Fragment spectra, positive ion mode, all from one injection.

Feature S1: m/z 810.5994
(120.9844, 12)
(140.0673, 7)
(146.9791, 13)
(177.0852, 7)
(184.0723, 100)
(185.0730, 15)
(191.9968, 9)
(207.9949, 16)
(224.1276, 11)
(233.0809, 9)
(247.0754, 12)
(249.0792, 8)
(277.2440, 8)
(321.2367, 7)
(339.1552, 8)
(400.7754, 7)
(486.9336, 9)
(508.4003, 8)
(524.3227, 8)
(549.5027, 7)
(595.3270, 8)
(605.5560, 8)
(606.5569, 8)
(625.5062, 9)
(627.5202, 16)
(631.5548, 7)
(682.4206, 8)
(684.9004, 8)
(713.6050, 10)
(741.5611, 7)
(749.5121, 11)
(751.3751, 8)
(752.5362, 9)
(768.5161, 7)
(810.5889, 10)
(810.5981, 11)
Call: Probably PC 38:4, C46H84NO8P, as [M+H]+. Confidence 0.78. It comes off at 7.0 min.
Annotated peaks: 810.5981: C46H85NO8P+ (precursor); 810.5889: C46H85NO8P+ (precursor); 713.6050: C46H81O5+ loss of H4NO3P; 605.5560: C36H78O4P+; 508.4003: C30H54NO5+; 247.0754: C17H11O2+; 233.0809: C13H13O4+; 224.1276: C12H18NO3+

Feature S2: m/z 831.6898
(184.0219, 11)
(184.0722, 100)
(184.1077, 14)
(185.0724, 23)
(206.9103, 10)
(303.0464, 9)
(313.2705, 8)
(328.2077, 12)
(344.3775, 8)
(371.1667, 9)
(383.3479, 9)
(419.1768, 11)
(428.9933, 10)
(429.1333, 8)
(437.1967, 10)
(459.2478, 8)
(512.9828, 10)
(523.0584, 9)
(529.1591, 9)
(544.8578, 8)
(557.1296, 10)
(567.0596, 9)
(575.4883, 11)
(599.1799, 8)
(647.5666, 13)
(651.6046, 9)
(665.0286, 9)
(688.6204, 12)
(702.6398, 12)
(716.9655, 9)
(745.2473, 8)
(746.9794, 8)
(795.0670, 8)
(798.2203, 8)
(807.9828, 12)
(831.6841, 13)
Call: Tentatively the lipid SM 42:1;O3 (C47H95N2O7P, [M+H]+). A better scan would help confirm this. Confidence 0.65. It comes off at 6.7 min.
Annotated peaks: 831.6841: C47H96N2O7P+ (precursor); 702.6398: C45H84NO4+; 688.6204: C44H82NO4+; 383.3479: C24H47O3+; 313.2705: C19H37O3+; 184.1077: C6H19NO3P+

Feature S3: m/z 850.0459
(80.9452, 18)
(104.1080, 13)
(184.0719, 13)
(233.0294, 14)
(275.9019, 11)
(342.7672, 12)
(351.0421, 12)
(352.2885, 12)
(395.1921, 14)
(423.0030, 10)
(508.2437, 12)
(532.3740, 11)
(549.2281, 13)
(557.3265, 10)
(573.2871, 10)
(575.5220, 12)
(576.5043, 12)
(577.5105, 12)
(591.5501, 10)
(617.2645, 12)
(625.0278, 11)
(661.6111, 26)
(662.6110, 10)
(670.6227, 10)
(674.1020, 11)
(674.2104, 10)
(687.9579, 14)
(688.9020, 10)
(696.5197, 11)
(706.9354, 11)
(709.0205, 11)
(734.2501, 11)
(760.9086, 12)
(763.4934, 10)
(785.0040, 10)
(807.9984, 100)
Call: Neutral losses: C3H6 to 807.9984, C2H8NO4P to 709.0205. Low-mass fragments fit 104.1080 C5H14NO+. No confident formula. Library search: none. It comes off at 6.5 min.

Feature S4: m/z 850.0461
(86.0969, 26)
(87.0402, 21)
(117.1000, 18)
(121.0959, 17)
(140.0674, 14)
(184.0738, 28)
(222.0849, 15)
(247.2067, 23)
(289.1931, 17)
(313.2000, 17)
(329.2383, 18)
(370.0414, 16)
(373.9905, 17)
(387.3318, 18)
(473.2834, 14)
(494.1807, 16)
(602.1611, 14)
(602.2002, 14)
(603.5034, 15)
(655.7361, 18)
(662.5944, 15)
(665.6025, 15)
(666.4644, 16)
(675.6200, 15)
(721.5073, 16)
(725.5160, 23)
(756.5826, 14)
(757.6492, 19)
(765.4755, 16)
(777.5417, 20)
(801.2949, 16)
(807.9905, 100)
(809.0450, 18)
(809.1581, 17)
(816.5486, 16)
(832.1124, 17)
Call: Low-mass fragments fit 121.0959 C4H13N2O2+, 86.0969 C5H12N+. No confident formula. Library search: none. It comes off at 7.2 min.

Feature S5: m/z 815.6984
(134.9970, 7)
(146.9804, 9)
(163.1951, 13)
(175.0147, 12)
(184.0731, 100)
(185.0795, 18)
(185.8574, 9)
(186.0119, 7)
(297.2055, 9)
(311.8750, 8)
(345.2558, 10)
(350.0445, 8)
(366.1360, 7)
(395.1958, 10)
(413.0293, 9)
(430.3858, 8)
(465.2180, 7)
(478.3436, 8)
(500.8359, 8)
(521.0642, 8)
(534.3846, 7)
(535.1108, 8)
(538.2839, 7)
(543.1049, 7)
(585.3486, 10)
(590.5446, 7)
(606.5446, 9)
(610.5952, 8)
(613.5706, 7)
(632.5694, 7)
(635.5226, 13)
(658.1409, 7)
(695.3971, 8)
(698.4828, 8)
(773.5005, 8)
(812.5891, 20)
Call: Probably SM 42:1;O2, C47H95N2O6P, as [M+H]+. Confidence 0.74. It comes off at 7.2 min.
Annotated peaks: 632.5694: C37H79NO4P+; 590.5446: C38H72NO3+

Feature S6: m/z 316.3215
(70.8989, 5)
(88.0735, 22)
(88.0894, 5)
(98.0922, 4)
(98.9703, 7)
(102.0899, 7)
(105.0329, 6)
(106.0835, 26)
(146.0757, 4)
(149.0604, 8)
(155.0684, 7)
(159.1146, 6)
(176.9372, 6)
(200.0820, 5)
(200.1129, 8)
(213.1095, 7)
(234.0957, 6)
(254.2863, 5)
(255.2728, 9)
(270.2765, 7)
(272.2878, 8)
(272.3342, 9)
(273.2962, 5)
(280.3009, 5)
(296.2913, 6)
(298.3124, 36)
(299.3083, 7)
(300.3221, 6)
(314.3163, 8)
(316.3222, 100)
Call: Ion formula probably C19H42NO2+. It comes off at 6.6 min.

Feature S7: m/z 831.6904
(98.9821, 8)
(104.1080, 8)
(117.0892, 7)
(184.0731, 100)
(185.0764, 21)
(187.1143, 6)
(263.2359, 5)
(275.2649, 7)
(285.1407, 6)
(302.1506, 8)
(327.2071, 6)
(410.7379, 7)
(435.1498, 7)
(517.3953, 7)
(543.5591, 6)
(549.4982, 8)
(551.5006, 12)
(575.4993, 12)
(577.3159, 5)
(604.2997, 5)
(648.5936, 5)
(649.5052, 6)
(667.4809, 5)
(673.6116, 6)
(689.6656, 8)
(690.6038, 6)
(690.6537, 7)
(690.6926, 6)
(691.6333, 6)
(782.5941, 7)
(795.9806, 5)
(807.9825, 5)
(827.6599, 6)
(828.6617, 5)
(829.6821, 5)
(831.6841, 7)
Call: Ion formula probably C47H96N2O7P+. Confidence 0.57. It comes off at 7.4 min.
Annotated peaks: 690.6537: C41H89NO4P+; 648.5936: C41H78NO4+; 263.2359: C18H31O+; 117.0892: C6H13O2+; 104.1080: C5H14NO+

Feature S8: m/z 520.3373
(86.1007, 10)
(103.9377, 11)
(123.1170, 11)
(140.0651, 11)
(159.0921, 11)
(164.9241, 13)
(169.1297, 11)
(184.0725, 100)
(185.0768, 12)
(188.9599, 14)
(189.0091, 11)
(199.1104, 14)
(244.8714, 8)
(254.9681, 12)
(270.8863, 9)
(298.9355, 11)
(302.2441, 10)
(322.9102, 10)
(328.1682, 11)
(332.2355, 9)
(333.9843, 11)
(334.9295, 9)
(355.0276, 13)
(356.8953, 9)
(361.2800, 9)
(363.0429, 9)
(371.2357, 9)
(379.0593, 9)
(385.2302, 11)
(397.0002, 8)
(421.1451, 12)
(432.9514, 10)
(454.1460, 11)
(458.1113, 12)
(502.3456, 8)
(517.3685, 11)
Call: Ion formula probably C26H51NO7P+. It comes off at 6.4 min.

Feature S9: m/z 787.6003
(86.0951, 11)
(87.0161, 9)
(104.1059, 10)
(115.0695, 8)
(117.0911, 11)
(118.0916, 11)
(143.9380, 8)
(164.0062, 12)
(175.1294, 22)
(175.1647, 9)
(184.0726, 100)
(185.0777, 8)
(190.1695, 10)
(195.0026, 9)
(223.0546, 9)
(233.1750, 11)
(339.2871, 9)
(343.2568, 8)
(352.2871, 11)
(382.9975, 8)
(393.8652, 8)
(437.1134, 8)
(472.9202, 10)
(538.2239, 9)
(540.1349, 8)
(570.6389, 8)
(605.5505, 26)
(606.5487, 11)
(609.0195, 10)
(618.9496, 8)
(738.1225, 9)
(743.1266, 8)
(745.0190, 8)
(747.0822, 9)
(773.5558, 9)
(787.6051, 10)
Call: Ion formula probably C44H85NO8P+. The selected precursor is its M+1 isotope peak. Confidence 0.75. It comes off at 6.4 min.

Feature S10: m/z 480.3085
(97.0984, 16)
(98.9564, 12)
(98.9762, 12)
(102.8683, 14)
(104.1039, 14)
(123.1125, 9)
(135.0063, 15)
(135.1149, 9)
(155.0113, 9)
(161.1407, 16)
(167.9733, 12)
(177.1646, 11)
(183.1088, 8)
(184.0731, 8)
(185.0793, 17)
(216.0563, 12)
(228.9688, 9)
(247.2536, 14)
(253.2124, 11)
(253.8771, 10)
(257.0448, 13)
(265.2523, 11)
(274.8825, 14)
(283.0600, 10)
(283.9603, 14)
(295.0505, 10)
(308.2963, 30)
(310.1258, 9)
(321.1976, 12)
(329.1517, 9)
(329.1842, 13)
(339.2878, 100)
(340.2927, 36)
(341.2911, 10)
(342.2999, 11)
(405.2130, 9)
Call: Ion formula C23H47NO7P+; adduct and structure open. It comes off at 6.9 min.

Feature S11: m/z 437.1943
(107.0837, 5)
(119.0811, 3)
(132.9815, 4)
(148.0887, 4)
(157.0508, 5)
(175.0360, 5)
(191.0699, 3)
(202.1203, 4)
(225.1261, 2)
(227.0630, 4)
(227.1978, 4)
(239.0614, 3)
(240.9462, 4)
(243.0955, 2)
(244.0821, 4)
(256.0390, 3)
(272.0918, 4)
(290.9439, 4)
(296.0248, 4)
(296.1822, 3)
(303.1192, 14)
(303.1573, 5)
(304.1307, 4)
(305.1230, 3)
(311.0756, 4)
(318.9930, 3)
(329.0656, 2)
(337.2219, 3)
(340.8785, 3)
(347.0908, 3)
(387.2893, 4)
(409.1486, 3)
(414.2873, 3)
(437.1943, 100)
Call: Ion formula probably C24H30NaO6+. A better scan would help confirm this. It comes off at 6.0 min.

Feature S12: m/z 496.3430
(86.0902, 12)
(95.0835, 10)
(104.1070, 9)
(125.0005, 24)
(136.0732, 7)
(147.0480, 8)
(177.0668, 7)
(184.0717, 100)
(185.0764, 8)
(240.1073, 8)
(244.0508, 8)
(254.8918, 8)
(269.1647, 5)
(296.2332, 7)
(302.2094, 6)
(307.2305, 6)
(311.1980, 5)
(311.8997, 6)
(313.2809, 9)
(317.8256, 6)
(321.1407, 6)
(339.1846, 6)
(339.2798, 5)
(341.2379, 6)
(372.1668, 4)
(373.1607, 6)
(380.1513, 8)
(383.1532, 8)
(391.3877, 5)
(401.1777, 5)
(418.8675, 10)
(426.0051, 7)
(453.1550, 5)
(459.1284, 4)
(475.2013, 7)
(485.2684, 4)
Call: Ion formula probably C24H51NO7P+. Class: Glycerophospholipids. Confidence 0.79. It comes off at 6.6 min.
Annotated peaks: 311.1980: C14H32O5P+; 296.2332: C14H35NO3P+; 177.0668: C7H14O3P+; 125.0005: C2H6O4P+; 104.1070: C5H14NO+

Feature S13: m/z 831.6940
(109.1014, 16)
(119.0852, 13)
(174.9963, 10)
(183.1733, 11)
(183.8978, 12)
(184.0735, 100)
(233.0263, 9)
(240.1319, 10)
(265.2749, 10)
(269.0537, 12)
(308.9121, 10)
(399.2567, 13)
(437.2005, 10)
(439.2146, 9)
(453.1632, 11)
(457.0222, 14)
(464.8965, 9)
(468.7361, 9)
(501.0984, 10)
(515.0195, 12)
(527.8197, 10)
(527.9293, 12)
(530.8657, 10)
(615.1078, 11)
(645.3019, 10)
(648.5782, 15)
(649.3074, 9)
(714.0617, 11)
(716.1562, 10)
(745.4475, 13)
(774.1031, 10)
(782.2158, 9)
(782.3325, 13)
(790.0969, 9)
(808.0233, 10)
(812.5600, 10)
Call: Tentatively the lipid SM 42:0;O4 (C47H97N2O8P, [M+H-H2O]+). It comes off at 6.3 min.

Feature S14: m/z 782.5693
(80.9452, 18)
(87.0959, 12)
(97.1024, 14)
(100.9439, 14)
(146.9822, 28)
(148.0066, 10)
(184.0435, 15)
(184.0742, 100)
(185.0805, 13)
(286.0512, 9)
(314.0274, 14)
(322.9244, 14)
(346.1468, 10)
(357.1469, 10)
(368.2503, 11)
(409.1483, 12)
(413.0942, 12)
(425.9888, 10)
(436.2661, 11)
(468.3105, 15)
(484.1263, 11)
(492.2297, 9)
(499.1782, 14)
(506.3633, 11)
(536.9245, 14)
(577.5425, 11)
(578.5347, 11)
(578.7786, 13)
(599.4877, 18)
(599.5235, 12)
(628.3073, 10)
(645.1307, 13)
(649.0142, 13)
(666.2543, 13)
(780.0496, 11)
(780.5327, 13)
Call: Probably PC 36:4, C44H80NO8P, as [M+H]+. It comes off at 6.7 min.

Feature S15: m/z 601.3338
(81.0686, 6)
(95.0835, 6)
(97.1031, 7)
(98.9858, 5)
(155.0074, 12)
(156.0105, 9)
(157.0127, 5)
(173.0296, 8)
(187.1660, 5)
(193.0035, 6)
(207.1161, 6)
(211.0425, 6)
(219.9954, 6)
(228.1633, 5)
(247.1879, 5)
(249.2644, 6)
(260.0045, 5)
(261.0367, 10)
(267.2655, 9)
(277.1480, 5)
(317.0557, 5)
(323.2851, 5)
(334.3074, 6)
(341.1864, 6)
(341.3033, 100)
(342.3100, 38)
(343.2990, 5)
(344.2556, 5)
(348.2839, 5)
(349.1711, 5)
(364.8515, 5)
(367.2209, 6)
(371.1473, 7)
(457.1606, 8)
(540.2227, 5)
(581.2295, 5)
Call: Probably LPI 18:0, C27H53O12P, as [M+H]+. Confidence 0.74. It comes off at 7.1 min.
Annotated peaks: 371.1473: C14H28O9P+; 367.2209: C17H36O6P+; 343.2990: C24H39O+; 341.3033: C21H41O3+; 267.2655: C18H35O+; 247.1879: C13H27O4+; 211.0425: C6H11O8+; 207.1161: C16H15+; 193.0035: C9H6O3P+; 173.0296: C3H9O8+; 157.0127: C6H5O5+; 81.0686: C6H9+

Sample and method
Species named by the depositors: Homo sapiens
Instrument: maXis
Preparation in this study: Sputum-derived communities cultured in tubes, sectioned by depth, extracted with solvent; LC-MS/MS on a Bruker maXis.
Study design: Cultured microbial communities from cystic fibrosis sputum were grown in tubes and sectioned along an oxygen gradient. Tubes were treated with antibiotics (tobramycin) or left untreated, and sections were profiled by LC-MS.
Run details: treatment: tobramycin; material: sputum culture section
Project: 3D WinCF Tubes
Accession: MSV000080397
